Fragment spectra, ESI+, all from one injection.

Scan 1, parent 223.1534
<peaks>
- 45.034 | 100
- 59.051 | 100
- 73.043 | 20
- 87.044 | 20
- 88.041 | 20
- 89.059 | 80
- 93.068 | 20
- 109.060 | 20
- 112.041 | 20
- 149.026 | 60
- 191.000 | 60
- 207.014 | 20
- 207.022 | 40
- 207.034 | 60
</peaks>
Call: Ion formula probably C10H23O5+. A better scan would help confirm this. Much of the strong signal is not assigned to this ion. It comes off at 42 s.

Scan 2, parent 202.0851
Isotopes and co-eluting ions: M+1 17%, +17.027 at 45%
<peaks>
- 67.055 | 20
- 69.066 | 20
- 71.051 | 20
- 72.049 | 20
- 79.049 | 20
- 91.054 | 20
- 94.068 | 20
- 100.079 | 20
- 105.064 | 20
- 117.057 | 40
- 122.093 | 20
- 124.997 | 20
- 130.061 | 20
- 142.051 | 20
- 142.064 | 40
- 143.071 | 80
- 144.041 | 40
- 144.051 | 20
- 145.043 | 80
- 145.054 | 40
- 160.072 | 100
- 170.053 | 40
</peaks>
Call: Ion formula probably C12H12NO2+. A better scan would help confirm this. Much of the strong signal is not assigned to this ion. It comes off at 41 s.

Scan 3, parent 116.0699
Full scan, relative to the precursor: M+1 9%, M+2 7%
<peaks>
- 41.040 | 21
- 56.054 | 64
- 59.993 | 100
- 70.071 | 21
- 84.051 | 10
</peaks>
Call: Ion formula probably C5H10NO2+. May be an in-source fragment. Much of the strong signal is not assigned to this ion. It comes off at 42 s.

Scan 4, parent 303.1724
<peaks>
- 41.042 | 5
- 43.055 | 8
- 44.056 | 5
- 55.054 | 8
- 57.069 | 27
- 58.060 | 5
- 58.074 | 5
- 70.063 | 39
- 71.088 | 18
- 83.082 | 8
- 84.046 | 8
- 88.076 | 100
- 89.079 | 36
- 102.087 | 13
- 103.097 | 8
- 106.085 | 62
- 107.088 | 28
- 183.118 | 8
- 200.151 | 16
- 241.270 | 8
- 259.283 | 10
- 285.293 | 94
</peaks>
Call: By mass alone: 106.085 C4H12NO2+, 103.097 C3H11N4+, 88.076 C4H10NO+, 84.046 C4H6NO+, 57.069 C4H9+, 55.054 C4H7+, 43.055 C3H7+. Formula: undetermined. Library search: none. The spectrum may be mixed. It comes off at 39 s.

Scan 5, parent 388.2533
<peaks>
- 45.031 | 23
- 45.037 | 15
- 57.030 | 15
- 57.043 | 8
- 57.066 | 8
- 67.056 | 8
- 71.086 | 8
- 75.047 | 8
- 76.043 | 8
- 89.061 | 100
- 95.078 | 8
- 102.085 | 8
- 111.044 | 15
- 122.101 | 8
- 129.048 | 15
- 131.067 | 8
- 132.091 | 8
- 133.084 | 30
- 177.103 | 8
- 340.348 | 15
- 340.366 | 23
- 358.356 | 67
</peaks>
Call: Ion formula probably C16H38NO9+. Much of the strong signal is not assigned to this ion. The spectrum may be mixed. It comes off at 41 s.

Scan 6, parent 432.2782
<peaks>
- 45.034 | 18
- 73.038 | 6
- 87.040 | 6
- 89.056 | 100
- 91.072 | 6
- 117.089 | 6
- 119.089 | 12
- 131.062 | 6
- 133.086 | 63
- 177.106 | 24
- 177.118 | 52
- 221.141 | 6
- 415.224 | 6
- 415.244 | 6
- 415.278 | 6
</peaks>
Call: Composition C18H42NO10+; not identified further. A better scan would help confirm this. Much of the strong signal is not assigned to this ion. It comes off at 41 s.

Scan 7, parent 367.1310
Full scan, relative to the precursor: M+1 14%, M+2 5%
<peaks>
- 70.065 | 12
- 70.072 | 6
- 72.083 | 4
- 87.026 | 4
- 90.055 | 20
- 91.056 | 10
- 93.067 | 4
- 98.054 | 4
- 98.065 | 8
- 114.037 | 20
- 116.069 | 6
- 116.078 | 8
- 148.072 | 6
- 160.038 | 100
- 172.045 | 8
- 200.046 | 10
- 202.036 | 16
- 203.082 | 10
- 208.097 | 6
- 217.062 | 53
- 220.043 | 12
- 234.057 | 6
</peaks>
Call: C17H23N2O5S+; most likely C17H22N2O5S as [M+H]+. No structure assigned. A better scan would help confirm this. It comes off at 41 s.
Annotated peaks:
  220.043 C11H10NO2S+ (loss of C6H13NO3)
  208.097 C11H14NO3+ (loss of C6H9NO2S)
  203.082 C11H11N2O2+ (loss of C6H12O3S)
  160.038 C9H6NO2+
  116.069 C5H10NO2+
  114.037 C5H8NS+
  90.055 C3H8NO2+
  70.065 C4H8N+
Candidates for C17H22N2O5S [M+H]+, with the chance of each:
  COC(=O)C(NC(=O)Cc1ccccc1)C1NC(C(=O)O)C(C)(C)S1 0.34
  something else 0.66

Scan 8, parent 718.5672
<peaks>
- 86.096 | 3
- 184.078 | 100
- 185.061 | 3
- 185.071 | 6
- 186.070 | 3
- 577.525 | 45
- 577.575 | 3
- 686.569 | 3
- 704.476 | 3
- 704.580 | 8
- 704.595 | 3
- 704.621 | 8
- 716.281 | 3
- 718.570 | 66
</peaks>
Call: Ion formula probably C40H79NO7P+. The selected precursor is its M+2 isotope peak. It comes off at 40 s.

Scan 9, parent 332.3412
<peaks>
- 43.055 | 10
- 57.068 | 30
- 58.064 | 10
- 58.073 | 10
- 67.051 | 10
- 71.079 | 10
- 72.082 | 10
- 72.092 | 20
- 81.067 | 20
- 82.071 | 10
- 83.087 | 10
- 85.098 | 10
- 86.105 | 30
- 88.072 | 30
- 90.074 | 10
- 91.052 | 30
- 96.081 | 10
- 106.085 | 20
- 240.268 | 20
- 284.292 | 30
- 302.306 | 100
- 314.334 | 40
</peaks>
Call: Ion formula probably C20H44NO2+. The selected precursor is its M+2 isotope peak. It comes off at 42 s.

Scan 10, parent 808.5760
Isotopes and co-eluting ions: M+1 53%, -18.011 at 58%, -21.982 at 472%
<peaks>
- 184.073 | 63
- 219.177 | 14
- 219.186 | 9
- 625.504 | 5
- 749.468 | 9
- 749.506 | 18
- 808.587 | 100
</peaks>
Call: Probably PC 38:6, C46H80NO8P, as [M+H]+. The selected precursor is its M+2 isotope peak. It comes off at 42 s.

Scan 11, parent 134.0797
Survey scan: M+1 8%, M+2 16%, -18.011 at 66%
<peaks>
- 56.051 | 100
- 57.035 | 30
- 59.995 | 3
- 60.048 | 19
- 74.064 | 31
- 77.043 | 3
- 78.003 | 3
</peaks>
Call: Ion formula probably C5H12NO3+. Another ion of the same compound would help confirm this. It comes off at 41 s.
Annotated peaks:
  57.035 C3H5O+ (loss of C2H7NO2)
  56.051 C3H6N+ (loss of C2H6O3)

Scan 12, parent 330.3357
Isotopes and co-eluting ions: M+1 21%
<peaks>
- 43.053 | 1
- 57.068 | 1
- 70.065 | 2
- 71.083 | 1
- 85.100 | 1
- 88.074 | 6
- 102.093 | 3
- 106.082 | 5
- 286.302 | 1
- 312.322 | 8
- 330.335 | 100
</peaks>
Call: Ion formula probably C20H44NO2+. The call may need more than this one scan. It comes off at 41 s.

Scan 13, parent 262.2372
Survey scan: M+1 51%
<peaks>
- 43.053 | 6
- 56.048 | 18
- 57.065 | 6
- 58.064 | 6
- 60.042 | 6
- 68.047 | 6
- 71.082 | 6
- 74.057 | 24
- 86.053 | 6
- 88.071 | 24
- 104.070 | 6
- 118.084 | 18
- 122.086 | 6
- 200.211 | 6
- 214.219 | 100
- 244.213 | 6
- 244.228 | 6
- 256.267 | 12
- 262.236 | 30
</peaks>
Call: By mass alone: 104.070 C4H10NO2+, 58.064 C3H8N+, 43.053 C3H7+. Formula: undetermined. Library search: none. It comes off at 39 s.

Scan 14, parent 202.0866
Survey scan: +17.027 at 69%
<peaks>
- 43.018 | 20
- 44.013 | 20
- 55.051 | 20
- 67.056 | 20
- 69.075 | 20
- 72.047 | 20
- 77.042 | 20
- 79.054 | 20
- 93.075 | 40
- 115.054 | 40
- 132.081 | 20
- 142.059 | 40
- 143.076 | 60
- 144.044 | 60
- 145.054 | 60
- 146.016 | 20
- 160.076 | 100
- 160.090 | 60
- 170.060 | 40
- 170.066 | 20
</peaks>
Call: Ion formula probably C12H12NO2+. Much of the strong signal is not assigned to this ion. It comes off at 40 s.

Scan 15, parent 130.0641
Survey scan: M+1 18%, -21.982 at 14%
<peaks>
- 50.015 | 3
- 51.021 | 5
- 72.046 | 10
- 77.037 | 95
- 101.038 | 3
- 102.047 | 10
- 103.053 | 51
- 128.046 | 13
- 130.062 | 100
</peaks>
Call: Mass differences fit HCN to 103.053. Ranked ion formulas (unconfirmed): C9H8N+ (score 0.90, explains 79%). If C9H8N+: peaks explained: 103.053 C8H7+, 77.037 C6H5+, 51.021 C4H3+. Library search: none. It comes off at 42 s.

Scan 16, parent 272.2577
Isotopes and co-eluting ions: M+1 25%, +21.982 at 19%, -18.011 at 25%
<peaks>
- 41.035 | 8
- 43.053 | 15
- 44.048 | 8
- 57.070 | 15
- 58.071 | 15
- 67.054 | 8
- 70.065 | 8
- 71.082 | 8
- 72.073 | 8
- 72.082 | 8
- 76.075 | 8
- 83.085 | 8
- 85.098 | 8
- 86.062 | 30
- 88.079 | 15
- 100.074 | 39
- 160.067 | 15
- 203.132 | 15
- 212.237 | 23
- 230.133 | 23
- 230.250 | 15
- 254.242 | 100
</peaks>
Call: Composition C16H34NO2+; not identified further. Much of the strong signal is not assigned to this ion. It comes off at 41 s.

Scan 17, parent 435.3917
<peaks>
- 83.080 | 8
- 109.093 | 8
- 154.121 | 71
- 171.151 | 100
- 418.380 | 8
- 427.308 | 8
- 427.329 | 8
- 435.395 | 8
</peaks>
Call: Ion formula probably C27H51N2O2+. A better scan would help confirm this. It comes off at 41 s.
Annotated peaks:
  435.395 C27H51N2O2+ precursor
  171.151 C9H19N2O+
  154.121 C9H16NO+

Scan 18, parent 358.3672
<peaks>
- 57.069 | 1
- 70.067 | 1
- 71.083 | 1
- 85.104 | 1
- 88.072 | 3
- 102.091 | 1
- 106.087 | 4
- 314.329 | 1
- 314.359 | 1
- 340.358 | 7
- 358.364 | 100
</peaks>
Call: Composition C22H48NO2+; not identified further. A better scan would help confirm this. It comes off at 40 s.
Annotated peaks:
  358.364 C22H48NO2+ precursor
  340.358 C22H46NO+ (loss of H2O)
  57.069 C4H9+

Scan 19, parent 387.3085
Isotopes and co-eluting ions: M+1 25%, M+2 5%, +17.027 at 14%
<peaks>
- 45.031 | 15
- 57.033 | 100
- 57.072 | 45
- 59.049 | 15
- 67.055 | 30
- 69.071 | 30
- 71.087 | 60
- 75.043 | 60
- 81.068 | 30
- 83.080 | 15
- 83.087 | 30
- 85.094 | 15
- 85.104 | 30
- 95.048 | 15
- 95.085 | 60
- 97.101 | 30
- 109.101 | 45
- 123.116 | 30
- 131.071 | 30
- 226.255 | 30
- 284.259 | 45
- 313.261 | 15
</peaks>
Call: C22H43O5+; most likely C22H42O5 as [M+H]+. No structure assigned. It comes off at 42 s.
Annotated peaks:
  131.071 C6H11O3+
  123.116 C9H15+
  109.101 C8H13+
  97.101 C7H13+
  95.085 C7H11+
  95.048 C6H7O+
  81.068 C6H9+
  75.043 C3H7O2+
  71.087 C5H11+
  69.071 C5H9+
  67.055 C5H7+
  59.049 C3H7O+
  57.033 C3H5O+

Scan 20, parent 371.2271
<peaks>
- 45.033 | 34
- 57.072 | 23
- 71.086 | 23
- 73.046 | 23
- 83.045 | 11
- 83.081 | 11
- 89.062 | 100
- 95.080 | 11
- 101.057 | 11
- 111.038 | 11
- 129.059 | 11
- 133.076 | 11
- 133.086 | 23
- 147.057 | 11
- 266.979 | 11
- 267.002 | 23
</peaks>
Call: Ion formula probably C16H35O9+. Another ion of the same compound would help confirm this. Much of the strong signal is not assigned to this ion. It comes off at 42 s.

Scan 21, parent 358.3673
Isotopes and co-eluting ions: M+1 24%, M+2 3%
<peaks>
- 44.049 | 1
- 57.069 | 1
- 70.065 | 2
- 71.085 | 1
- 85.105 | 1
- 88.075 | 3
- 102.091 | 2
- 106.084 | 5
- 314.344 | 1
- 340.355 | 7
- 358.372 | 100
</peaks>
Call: Mass differences fit H2O to 340.355. By mass alone: 88.075 C4H10NO+, 71.085 C5H11+, 70.065 C4H8N+, 57.069 C4H9+, 44.049 C2H6N+. Formula: undetermined. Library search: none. It comes off at 41 s.

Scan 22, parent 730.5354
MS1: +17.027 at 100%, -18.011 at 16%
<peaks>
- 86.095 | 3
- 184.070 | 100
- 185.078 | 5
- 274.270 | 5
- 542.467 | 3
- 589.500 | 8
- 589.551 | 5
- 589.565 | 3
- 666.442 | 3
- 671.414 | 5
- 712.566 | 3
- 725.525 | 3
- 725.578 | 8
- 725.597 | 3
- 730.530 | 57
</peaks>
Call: Composition C40H77NO8P+; not identified further. A better scan would help confirm this. It comes off at 40 s.

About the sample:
Source: Homo sapiens
Acquired on: ABI Sciex 6600 TripleTOF
Genotype: circLARP2 knockout
Material: Cultured cells
Strain: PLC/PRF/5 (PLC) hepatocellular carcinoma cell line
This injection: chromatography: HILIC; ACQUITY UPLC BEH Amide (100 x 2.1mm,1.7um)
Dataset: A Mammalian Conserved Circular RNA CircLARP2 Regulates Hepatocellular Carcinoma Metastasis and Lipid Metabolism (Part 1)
